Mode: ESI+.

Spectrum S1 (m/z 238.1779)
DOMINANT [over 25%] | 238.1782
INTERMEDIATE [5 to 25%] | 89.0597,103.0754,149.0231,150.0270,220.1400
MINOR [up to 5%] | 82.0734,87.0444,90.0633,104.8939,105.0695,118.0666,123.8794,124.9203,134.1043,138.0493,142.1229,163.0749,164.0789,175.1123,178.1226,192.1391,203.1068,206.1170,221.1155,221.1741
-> Composition C12H25NNaO2+; not identified further. Another ion of the same compound would help confirm this. RT = 6.9 min

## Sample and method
Source given for the study: environmental samples
Instrument: Q Exactive
Setting: coral reef
Material: reef water dissolved organic matter
Data set: Moorea2021 Diel PearlJam Recharge
